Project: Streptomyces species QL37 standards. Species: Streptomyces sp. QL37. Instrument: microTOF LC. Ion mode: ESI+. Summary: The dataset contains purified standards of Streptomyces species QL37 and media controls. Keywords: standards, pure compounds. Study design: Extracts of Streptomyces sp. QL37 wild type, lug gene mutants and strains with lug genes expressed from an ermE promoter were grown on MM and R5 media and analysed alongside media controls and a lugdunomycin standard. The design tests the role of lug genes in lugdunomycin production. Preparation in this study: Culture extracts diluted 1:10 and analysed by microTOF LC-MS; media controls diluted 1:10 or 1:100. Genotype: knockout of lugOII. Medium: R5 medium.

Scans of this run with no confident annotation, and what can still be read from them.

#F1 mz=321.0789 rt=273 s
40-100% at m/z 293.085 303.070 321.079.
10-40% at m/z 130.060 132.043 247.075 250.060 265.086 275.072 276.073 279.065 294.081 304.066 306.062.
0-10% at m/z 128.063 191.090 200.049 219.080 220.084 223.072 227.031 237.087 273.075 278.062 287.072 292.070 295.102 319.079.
Ion C19H13O5+, likely [M+H]+ of C19H12O5; structure open.

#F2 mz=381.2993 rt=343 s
40-100% at m/z 381.300 [precursor].
10-40% at m/z 91.047 93.066 95.085 107.085 109.100 110.097 121.097 124.038 247.241 265.251 290.283 320.269 334.276.
0-10% at m/z 97.064 109.046 123.116 [C9H15+] 135.114 157.096 248.240 284.274 291.294 293.260 317.246 321.260 362.276 377.348 379.310.
Tentatively the lipid MG 18:0 (C21H42O4, [M+Na]+). Another ion of the same compound would help confirm this. Confidence 0.56.

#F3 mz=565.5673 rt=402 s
40-100% at m/z 282.280 [C18H36NO+] 310.314 [C20H40NO+].
10-40% at m/z 281.299 283.279 284.289 299.306 [C18H39N2O+] 309.330 [C20H41N2+] 311.310 312.319 327.343.
0-10% at m/z 300.304 308.292 [C20H38NO+] 328.345 516.318 562.355 563.362.
Likely N-[2-(hexadecanoylamino)ethyl]octadecanamide, CCCCCCCCCCCCCCCCCC(=O)NCCNC(=O)CCCCCCCCCCCCCCC or a close isomer (C36H72N2O2, [M+H]+). Confidence 0.72.
Possible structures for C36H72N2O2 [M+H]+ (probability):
  0.72 N-[2-(hexadecanoylamino)ethyl]octadecanamide, CCCCCCCCCCCCCCCCCC(=O)NCCNC(=O)CCCCCCCCCCCCCCC
  0.28 something else

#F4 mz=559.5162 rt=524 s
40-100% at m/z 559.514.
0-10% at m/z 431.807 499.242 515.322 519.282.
Ion formula C34H68N2NaO2+; adduct and structure open. Another ion of the same compound would help confirm this.
